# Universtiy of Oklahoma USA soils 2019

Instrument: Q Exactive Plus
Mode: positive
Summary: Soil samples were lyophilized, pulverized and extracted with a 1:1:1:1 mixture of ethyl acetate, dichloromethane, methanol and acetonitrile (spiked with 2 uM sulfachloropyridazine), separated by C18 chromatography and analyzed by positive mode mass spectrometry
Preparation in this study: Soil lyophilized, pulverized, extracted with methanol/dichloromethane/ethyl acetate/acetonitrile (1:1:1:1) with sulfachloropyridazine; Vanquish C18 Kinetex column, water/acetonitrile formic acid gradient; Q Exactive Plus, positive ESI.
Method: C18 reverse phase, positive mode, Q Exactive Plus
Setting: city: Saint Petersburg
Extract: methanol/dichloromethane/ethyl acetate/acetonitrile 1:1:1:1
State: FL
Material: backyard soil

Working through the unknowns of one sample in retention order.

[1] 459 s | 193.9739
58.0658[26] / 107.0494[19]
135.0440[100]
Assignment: Formula: undetermined. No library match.

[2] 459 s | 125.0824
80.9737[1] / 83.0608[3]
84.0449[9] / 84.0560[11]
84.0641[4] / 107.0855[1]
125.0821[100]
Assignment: Small ions: 84.0560 C3H6N3+, 84.0449 C4H6NO+, 83.0608 C4H7N2+. Possible markers: 84.0449 (glutamate or glutamine fragment). Formula: undetermined. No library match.

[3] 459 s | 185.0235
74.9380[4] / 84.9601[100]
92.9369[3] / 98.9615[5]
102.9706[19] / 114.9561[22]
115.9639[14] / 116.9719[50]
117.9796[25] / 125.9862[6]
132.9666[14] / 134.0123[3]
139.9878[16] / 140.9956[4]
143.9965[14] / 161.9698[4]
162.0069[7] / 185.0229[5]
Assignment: Reads as inorganic or metal-containing ion.

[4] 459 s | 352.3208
55.0185[8] C3H3O+ / 55.0549[26] C4H7+
57.0705[17] C4H9+ / 67.0548[70] C5H7+
69.0704[29] C5H9+ / 71.0859[8] C5H11+
79.0549[18] C6H7+ / 81.0704[93] C6H9+
83.0494[6] C5H7O+ / 83.0861[26] C6H11+
93.0703[22] C7H9+ / 95.0859[69] C7H11+
97.0652[6] C6H9O+ / 97.1013[16] C7H13+
107.0855[19] C8H11+ / 109.1015[38] C8H13+
121.1013[21] C9H13+ / 123.1170[19] C9H15+
147.1167[5] C11H15+ / 317.2836[9] C22H37O+ (H2O + NH3 lost)
335.2938[100] C22H39O2+ (NH3 lost) / 352.3221[39] C22H42NO2+ (precursor)
Assignment: Ion C22H42NO2+, likely [M+NH4]+ of C22H38O2; structure open. Class: Fatty Acyls.

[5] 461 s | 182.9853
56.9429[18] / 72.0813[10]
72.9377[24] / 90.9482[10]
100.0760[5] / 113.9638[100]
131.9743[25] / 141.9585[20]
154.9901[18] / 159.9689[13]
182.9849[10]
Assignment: Reads as inorganic or metal-containing ion.

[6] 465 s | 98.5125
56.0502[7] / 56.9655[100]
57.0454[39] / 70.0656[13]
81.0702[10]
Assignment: Formula: undetermined. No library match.

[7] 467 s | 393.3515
69.0705[49] C5H9+ / 81.0704[60] C6H9+
83.0860[21] C6H11+ / 93.0704[21] C7H9+
95.0859[76] C7H11+ / 107.0859[36] C8H11+
109.1015[32] C8H13+ / 119.0856[25] C9H11+
121.1015[21] C9H13+ / 137.1324[12] C10H17+
145.1014[26] C11H13+ / 147.1168[21] C11H15+
149.1321[30] C11H17+ / 159.1169[22] C12H15+
163.1480[26] C12H19+ / 165.0179[12]
187.1482[12] C14H19+ / 201.1631[12] C15H21+
213.1632[26] C16H21+ / 215.1788[12] C16H23+
243.2092[12] / 393.3539[100] C29H45+ (precursor)
Assignment: Tentative composition C29H45+.

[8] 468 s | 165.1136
59.0610[9] C2H7N2+ / 66.0345[9] C4H4N+ (C4H9N3 lost)
83.0608[51] C4H7N2+ (C4H6N2 lost) / 91.0547[16]
95.0861[3] / 107.0606[56] C6H7N2+ (C2H6N2 lost)
109.1016[3] / 119.0493[31]
123.0915[2] / 124.0872[25] C6H10N3+ (C2H3N lost)
142.0257[4] / 147.0440[100]
147.1164[2] / 148.0867[57] C8H10N3+ (NH3 lost)
165.1135[65] C8H13N4+ (precursor)
Assignment: Tentative composition C8H13N4+.
